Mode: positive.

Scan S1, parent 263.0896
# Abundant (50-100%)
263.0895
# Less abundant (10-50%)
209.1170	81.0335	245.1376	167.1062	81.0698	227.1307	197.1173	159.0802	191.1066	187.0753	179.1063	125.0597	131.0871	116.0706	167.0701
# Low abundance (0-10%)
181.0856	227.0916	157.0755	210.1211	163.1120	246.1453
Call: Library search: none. No confident formula. Low-mass fragments fit 116.0706 C5H10NO2+, 81.0698 C6H9+. tR 1.7 min.

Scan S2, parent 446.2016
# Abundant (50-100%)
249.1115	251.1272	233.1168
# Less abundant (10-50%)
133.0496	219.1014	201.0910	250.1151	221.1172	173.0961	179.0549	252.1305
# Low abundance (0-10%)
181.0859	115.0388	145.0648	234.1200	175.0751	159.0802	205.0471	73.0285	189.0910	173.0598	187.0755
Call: Likely formula C20H28O10 ([M+NH4]+, ion C20H32NO10+). tR 1.8 min.
Annotated peaks: 73.0285 C3H5O2+; 115.0388 C5H7O3+; 133.0496 C5H9O4+; 145.0648 C10H9O+; 159.0802 C11H11O+; 173.0598 C11H9O2+; 173.0961 C12H13O+; 175.0751 C11H11O2+; 179.0549 C6H11O6+; 181.0859 C10H13O3+; 187.0755 C12H11O2+; 189.0910 C12H13O2+; 201.0910 C13H13O2+; 219.1014 C13H15O3+; 221.1172 C13H17O3+; 233.1168 C14H17O3+; 249.1115 C14H17O4+; 251.1272 C14H19O4+

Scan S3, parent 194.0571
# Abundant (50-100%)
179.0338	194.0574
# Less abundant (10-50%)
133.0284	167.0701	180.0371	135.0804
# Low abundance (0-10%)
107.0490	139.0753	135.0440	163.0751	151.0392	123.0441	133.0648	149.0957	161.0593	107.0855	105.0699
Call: Likely calcium adduct ion: CaC4H14N2O4+. tR 1.7 min.

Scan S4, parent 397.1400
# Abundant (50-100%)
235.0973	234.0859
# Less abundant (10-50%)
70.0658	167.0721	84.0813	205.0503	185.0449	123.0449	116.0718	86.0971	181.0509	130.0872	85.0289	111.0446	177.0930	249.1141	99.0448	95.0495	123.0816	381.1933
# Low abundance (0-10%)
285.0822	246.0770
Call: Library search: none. Candidate ion formulas, none certain: C21H21N2O6+ (score 0.20, explains 93%). Low-mass fragments fit 130.0872 C6H12NO2+, 123.0449 C7H7O2+, 116.0718 C5H10NO2+, 99.0448 C5H7O2+, 86.0971 C5H12N+, 85.0289 C4H5O2+, 84.0813 C5H10N+, 70.0658 C4H8N+. Possible markers: 86.0971 (leucine or isoleucine immonium), 84.0813 (lysine or pipecolate immonium), 70.0658 (proline immonium). tR 1.8 min.

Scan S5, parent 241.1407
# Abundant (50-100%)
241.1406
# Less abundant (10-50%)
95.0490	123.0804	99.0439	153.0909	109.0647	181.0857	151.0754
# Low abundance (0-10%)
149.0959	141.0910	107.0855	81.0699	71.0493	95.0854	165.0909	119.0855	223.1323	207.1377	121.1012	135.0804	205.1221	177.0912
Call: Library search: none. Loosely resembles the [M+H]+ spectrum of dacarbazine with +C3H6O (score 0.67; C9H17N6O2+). No confident formula. tR 1.8 min.

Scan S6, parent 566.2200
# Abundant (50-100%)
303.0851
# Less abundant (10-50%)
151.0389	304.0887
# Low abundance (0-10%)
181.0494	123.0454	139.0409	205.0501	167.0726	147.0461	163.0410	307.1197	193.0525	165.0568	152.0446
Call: Best ion formula, uncertain: C27H36NO12+. tR 1.8 min.
Annotated peaks: 151.0389 C8H7O3+; 181.0494 C9H9O4+; 205.0501 C11H9O4+; 303.0851 C16H15O6+

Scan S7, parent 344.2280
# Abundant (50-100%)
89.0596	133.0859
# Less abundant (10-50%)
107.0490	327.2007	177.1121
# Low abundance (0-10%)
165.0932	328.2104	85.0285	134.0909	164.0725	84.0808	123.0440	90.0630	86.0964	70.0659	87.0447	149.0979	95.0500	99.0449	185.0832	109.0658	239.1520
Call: [M+NH4]+ of C14H30O8; best candidate, uncertain: heptaethylene glycol, OCCOCCOCCOCCOCCOCCOCCO. tR 1.8 min.
Possible structures for C14H30O8 [M+NH4]+ (probability): 64% heptaethylene glycol, OCCOCCOCCOCCOCCOCCOCCO; 36% something else
Annotated peaks: 85.0285 C4H5O2+; 89.0596 C4H9O2+; 107.0490 C7H7O+; 123.0440 C7H7O2+; 133.0859 C6H13O3+; 177.1121 C8H17O4+; 327.2007 C14H31O8+ (NH3 lost)

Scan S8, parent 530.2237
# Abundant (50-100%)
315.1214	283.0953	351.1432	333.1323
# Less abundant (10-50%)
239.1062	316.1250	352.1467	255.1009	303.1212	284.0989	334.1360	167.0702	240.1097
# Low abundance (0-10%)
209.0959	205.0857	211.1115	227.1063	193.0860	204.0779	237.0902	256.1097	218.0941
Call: Best ion formula, uncertain: C24H36NO12+. tR 1.8 min.
Annotated peaks: 167.0702 C9H11O3+; 193.0860 C11H13O3+; 205.0857 C12H13O3+; 209.0959 C15H13O+; 211.1115 C15H15O+; 227.1063 C15H15O2+; 237.0902 C16H13O2+; 239.1062 C16H15O2+; 255.1009 C16H15O3+; 283.0953 C17H15O4+; 303.1212 C17H19O5+; 333.1323 C18H21O6+; 351.1432 C18H23O7+

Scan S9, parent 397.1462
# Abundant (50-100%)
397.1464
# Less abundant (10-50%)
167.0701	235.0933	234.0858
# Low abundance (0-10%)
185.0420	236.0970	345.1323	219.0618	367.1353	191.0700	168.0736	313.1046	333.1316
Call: Tentatively Dihydrosyringin, COc1cc(CCCO)cc(OC)c1OC1OC(CO)C(O)C(O)C1O or a related isomer (C17H26O9, [M+Na]+). tR 1.7 min.
Possible structures for C17H26O9 [M+Na]+ (probability): 41% Dihydrosyringin, COc1cc(CCCO)cc(OC)c1OC1OC(CO)C(O)C(O)C1O; 59% something else
Annotated peaks: 167.0701 C9H11O3+; 185.0420 C6H10NaO5+; 191.0700 C11H11O3+; 219.0618 C10H12NaO4+; 235.0933 C11H16NaO4+; 367.1353 C16H24NaO8+ (CH2O lost); 397.1464 C17H26NaO9+ (precursor)

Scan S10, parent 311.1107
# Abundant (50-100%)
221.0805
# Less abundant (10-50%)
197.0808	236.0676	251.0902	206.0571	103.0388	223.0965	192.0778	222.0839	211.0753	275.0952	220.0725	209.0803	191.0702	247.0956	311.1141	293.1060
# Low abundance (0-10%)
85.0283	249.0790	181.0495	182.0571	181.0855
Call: The ion is C15H19O7+. This scan alone may not settle the call. tR 1.7 min.
Annotated peaks: 85.0283 C4H5O2+; 103.0388 C4H7O3+; 181.0495 C9H9O4+; 181.0855 C10H13O3+; 191.0702 C11H11O3+; 197.0808 C10H13O4+; 209.0803 C11H13O4+; 211.0753 C14H11O2+; 221.0805 C12H13O4+ (C3H6O3 lost); 223.0965 C12H15O4+ (C3H4O3 lost); 247.0956 C14H15O4+ (CH2O2 + H2O lost); 251.0902 C13H15O5+ (C2H4O2 lost); 311.1141 C15H19O7+ (precursor)

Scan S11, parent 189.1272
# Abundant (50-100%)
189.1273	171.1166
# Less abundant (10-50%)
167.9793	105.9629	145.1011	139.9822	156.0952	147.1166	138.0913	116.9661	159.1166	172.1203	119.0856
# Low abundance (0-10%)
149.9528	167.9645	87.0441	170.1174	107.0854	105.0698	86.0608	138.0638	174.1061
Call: The ion is C13H17O+. This scan alone may not settle the call. tR 1.8 min.

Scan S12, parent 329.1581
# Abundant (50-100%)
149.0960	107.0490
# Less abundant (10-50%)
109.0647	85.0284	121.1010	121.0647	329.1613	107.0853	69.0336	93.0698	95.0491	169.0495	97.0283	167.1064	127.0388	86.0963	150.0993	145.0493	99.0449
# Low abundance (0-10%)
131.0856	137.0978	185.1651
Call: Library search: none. No confident formula. Mass differences fit C6H10O5 to 167.1064, C6H12O6 to 149.0960. Low-mass fragments fit 131.0856 C10H11+, 121.1010 C9H13+, 107.0853 C8H11+, 99.0449 C5H7O2+, 93.0698 C7H9+, 86.0963 C5H12N+, 85.0284 C4H5O2+. tR 1.8 min.

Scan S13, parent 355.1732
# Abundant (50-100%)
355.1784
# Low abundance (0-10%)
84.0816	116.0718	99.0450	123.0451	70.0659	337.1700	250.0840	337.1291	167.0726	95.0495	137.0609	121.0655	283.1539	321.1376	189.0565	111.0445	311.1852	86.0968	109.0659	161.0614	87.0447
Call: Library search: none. No confident formula. Mass differences fit CO2 to 311.1852. Low-mass fragments fit 137.0609 C8H9O2+, 123.0451 C7H7O2+, 121.0655 C8H9O+, 116.0718 C5H10NO2+, 109.0659 C7H9O+, 99.0450 C5H7O2+, 87.0447 C4H7O2+, 86.0968 C5H12N+, 84.0816 C5H10N+, 70.0659 C4H8N+. Possible markers: 86.0968 (leucine or isoleucine immonium), 84.0816 (lysine or pipecolate immonium), 70.0659 (proline immonium). tR 1.8 min.

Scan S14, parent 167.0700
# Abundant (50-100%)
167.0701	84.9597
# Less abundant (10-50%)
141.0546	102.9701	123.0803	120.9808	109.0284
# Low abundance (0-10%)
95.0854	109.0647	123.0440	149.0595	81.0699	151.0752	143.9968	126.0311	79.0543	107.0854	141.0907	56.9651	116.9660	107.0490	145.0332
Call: The ion is C9H11O3+. Possibly formed in the source. tR 1.6 min.

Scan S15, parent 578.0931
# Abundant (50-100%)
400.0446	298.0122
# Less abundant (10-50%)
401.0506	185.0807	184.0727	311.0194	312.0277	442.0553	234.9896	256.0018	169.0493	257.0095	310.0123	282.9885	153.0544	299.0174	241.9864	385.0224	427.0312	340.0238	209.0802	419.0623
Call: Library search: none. Candidate ion formulas, none certain: C28H20NO13+ (score 0.28, explains 95%); C25H24NO13S+ (score 0.19, explains 100%). tR 1.7 min.

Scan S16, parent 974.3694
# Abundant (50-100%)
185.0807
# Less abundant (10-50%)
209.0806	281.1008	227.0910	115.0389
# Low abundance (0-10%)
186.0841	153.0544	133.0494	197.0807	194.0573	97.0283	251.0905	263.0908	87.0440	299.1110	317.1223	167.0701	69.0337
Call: Best ion formula, uncertain: C40H64NO26+. tR 1.7 min.
Annotated peaks: 87.0440 C4H7O2+; 97.0283 C5H5O2+; 115.0389 C5H7O3+; 133.0494 C5H9O4+; 153.0544 C8H9O3+; 167.0701 C9H11O3+; 185.0807 C9H13O4+; 197.0807 C10H13O4+; 209.0806 C11H13O4+; 227.0910 C11H15O5+; 251.0905 C13H15O5+; 263.0908 C14H15O5+; 281.1008 C14H17O6+; 299.1110 C14H19O7+; 317.1223 C14H21O8+

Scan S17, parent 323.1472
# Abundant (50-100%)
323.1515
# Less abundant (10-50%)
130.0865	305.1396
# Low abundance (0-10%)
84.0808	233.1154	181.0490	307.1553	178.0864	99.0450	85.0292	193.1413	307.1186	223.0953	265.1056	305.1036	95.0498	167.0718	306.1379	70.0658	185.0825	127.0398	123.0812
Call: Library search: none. No confident formula. Low-mass fragments fit 99.0450 C5H7O2+, 95.0498 C6H7O+, 85.0292 C4H5O2+, 84.0808 C5H10N+, 70.0658 C4H8N+. Possible markers: 84.0808 (lysine or pipecolate immonium), 70.0658 (proline immonium). tR 1.6 min.

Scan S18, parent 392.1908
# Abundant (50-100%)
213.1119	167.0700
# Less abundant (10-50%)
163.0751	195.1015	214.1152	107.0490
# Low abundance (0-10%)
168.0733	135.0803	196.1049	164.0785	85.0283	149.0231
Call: Tentatively Dihydrosyringin, COc1cc(CCCO)cc(OC)c1OC1OC(CO)C(O)C(O)C1O or a related isomer (C17H26O9, [M+NH4]+). tR 1.7 min.
Possible structures for C17H26O9 [M+NH4]+ (probability): 62% Dihydrosyringin, COc1cc(CCCO)cc(OC)c1OC1OC(CO)C(O)C(O)C1O; 38% something else
Annotated peaks: 85.0283 C4H5O2+; 107.0490 C7H7O+; 135.0803 C9H11O+; 149.0231 C8H5O3+; 163.0751 C10H11O2+; 167.0700 C9H11O3+; 195.1015 C11H15O3+; 213.1119 C11H17O4+

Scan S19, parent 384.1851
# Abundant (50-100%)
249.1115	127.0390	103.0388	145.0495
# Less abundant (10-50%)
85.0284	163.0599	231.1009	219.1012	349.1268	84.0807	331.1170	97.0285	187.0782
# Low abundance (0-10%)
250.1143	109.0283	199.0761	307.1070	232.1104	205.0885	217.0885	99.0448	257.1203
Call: Likely formula C15H26O10 ([M+NH4]+, ion C15H30NO10+). tR 1.6 min.
Possible structures for C15H26O10 [M+NH4]+ (probability): 21% CC(C)OC1OC(COC(=O)CC(C)(O)CC(=O)O)C(O)C(O)C1O; 13% CC(C)OC1OC(CO)C(OC(=O)CC(C)(O)CC(=O)O)C(O)C1O; 66% something else
Annotated peaks: 85.0284 C4H5O2+; 97.0285 C5H5O2+; 99.0448 C5H7O2+; 103.0388 C4H7O3+; 109.0283 C6H5O2+; 127.0390 C6H7O3+; 145.0495 C6H9O4+; 163.0599 C6H11O5+; 199.0761 C13H11O2+; 219.1012 C13H15O3+; 249.1115 C14H17O4+

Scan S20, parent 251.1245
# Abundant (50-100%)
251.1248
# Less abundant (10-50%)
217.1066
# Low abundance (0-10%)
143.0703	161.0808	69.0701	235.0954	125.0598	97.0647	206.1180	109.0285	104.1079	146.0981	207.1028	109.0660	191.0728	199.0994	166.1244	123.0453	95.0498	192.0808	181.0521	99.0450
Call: Best ion formula, uncertain: C12H20NaO4+. tR 1.6 min.
Annotated peaks: 69.0701 C5H9+; 95.0498 C6H7O+; 97.0647 C6H9O+; 99.0450 C5H7O2+; 109.0285 C6H5O2+; 109.0660 C7H9O+; 123.0453 C7H7O2+; 125.0598 C7H9O2+; 143.0703 C7H11O3+; 161.0808 C7H13O4+ (C5H7Na lost); 235.0954 C11H16NaO4+ (CH4 lost); 251.1248 C12H20NaO4+ (precursor)

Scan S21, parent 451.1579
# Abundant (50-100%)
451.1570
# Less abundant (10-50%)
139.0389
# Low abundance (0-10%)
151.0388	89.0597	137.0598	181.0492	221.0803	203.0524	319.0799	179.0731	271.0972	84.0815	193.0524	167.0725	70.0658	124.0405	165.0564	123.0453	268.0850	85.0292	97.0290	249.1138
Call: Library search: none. Candidate ion formulas, none certain: C17H27N2O12+ (score 0.10, explains 100%). Mass differences fit C6H12O6 to 271.0972. Low-mass fragments fit 124.0405 C6H6NO2+, 123.0453 C7H7O2+, 97.0290 C5H5O2+, 89.0597 C4H9O2+, 85.0292 C4H5O2+, 84.0815 C5H10N+, 70.0658 C4H8N+. Possible markers: 89.0597 (polyethylene glycol unit), 84.0815 (lysine or pipecolate immonium), 70.0658 (proline immonium). tR 1.8 min.

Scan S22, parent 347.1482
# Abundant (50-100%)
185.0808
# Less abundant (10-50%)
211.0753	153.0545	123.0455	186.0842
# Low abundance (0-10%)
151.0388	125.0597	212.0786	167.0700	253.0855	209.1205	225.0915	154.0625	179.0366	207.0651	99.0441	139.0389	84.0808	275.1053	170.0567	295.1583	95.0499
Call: Likely formula C19H22O6 ([M+H]+, ion C19H23O6+). This scan alone may not settle the call. tR 1.8 min.
Possible structures for C19H22O6 [M+H]+ (probability): 29% Oc1ccc2cc1-c1cc(ccc1O)CC(O)C(O)CC(O)C(O)C2; 9% Oc1ccc2cc1-c1cc(ccc1O)CC(O)C(O)C(O)CC(O)C2; 62% something else
Annotated peaks: 95.0499 C6H7O+; 99.0441 C5H7O2+; 125.0597 C7H9O2+; 139.0389 C7H7O3+; 151.0388 C8H7O3+; 153.0545 C8H9O3+; 167.0700 C9H11O3+; 185.0808 C9H13O4+; 207.0651 C11H11O4+; 211.0753 C14H11O2+; 225.0915 C15H13O2+; 253.0855 C16H13O3+ (C3H10O3 lost); 275.1053 C19H15O2+ (H8O4 lost)

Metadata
Source: Homo sapiens
Mass spectrometer: Q Exactive
Preparation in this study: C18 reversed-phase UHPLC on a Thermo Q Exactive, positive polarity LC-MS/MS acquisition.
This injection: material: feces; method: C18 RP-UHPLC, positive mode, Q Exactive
Project: ONR HumanStudy
MassIVE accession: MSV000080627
